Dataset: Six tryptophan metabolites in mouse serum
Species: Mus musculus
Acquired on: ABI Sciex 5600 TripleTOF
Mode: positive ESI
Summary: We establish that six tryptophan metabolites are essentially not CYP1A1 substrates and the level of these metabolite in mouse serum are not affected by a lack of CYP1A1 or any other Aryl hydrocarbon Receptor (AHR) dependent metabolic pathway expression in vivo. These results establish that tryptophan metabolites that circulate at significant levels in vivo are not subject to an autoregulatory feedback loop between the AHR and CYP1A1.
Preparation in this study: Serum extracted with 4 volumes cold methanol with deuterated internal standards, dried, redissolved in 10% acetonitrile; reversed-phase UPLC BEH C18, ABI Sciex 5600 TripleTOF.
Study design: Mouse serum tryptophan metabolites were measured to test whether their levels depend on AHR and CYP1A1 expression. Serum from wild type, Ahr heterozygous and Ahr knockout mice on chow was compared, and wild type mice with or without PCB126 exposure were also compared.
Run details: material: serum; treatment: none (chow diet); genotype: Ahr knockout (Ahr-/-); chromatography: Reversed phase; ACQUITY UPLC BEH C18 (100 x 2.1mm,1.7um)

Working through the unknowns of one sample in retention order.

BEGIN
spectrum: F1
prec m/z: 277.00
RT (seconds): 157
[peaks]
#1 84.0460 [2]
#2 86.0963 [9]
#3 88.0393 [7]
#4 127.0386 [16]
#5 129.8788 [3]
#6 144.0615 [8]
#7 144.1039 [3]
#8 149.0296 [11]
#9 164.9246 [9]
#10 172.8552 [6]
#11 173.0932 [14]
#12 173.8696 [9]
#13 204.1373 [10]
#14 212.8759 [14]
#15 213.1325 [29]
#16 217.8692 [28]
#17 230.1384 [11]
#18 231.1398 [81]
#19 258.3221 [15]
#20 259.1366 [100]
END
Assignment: Likely inorganic or metal-containing ion. A better scan would help confirm this.

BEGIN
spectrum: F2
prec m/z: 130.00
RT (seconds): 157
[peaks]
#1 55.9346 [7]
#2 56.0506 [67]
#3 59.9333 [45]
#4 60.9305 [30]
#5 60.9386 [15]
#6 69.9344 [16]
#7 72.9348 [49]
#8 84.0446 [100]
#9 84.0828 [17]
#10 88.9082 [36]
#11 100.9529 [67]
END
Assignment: Likely inorganic or metal-containing ion. A better scan would help confirm this.

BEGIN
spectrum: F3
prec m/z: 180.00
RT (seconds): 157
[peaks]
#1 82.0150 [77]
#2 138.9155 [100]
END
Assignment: Likely inorganic or metal-containing ion.

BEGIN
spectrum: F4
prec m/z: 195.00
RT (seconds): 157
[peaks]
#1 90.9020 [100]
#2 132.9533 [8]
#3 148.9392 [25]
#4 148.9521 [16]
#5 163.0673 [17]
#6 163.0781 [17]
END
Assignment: Likely inorganic or metal-containing ion.

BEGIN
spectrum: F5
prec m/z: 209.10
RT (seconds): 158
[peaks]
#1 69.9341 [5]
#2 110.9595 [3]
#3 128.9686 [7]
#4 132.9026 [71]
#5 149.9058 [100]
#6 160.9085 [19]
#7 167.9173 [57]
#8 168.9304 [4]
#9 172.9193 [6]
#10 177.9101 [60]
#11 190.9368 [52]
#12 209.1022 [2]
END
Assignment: Likely inorganic or metal-containing ion.

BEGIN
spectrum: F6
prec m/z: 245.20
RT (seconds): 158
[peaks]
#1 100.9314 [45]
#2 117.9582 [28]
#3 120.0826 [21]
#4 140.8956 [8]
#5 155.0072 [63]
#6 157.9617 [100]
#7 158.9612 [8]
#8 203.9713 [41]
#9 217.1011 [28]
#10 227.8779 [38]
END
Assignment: Likely inorganic or metal-containing ion. A better scan would help confirm this.

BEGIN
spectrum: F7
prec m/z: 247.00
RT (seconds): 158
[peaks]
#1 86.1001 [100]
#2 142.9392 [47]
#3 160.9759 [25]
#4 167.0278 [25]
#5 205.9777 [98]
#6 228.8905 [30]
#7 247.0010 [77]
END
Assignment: Likely inorganic or metal-containing ion. A better scan would help confirm this.

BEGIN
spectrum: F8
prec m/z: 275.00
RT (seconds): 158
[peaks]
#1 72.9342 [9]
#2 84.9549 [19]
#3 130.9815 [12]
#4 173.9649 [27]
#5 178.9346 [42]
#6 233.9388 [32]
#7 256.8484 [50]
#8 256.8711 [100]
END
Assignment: Likely inorganic or metal-containing ion. A better scan would help confirm this. The spectrum may be mixed.

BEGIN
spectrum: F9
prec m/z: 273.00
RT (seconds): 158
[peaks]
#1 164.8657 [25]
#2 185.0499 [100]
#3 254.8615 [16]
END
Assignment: Likely inorganic or metal-containing ion. A better scan would help confirm this.

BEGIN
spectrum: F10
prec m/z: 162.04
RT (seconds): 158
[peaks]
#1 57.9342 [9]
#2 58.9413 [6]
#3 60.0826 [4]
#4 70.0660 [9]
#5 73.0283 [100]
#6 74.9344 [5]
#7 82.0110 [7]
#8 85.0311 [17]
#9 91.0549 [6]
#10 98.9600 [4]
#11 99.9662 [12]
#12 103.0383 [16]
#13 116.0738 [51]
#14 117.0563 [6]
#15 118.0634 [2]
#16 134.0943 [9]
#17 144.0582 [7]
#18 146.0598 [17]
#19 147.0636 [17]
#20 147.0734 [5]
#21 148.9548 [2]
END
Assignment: Small ions: 73.0283 C3H5O2+. Formula: undetermined. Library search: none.

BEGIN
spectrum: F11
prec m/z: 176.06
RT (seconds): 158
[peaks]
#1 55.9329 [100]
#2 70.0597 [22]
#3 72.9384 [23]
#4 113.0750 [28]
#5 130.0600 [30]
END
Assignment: Likely inorganic or metal-containing ion. A better scan would help confirm this.

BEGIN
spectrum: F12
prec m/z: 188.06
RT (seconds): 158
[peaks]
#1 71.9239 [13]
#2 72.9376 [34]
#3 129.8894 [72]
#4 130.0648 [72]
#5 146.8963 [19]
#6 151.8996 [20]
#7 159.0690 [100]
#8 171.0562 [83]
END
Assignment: Likely inorganic or metal-containing ion. A better scan would help confirm this.

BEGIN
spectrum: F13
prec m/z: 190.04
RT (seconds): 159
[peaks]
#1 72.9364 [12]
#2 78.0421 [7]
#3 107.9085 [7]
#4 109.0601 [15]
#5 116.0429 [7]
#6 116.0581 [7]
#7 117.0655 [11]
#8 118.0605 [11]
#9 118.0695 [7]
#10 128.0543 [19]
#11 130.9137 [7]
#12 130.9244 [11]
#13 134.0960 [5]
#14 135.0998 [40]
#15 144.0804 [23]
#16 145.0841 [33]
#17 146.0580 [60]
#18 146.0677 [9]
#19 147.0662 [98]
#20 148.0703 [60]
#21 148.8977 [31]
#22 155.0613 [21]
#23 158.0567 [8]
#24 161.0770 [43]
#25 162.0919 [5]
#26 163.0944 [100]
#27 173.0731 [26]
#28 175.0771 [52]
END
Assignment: Likely inorganic or metal-containing ion. A better scan would help confirm this.

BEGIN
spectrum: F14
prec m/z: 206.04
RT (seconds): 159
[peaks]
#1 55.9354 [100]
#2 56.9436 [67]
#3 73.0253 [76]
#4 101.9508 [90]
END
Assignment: Likely inorganic or metal-containing ion. A better scan would help confirm this.

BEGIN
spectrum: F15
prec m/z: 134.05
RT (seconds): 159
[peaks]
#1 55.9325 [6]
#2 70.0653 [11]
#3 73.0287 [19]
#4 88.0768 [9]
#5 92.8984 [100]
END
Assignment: Likely inorganic or metal-containing ion. A better scan would help confirm this.

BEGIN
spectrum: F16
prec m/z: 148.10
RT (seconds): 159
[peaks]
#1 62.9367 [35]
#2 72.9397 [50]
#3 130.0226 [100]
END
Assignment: Likely inorganic or metal-containing ion. A better scan would help confirm this.

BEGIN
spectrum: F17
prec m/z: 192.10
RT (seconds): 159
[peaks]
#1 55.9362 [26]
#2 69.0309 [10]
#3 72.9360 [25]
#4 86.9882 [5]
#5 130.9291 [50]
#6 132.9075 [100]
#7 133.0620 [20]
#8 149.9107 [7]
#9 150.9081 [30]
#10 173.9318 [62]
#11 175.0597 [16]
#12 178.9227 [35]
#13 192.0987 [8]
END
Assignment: Likely inorganic or metal-containing ion. A better scan would help confirm this.

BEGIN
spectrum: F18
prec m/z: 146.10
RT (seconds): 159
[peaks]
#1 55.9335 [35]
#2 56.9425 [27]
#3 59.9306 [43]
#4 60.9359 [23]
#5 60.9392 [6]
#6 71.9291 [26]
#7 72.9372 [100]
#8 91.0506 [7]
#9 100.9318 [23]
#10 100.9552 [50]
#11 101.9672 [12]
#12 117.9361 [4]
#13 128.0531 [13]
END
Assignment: Likely inorganic or metal-containing ion.

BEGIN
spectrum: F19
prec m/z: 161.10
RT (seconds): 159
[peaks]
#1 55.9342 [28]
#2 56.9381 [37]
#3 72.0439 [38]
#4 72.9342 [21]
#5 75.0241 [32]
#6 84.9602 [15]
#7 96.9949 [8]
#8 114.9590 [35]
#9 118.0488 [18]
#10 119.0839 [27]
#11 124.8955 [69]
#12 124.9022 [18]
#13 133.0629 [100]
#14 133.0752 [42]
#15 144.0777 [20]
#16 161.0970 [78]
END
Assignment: Likely inorganic or metal-containing ion. A better scan would help confirm this.
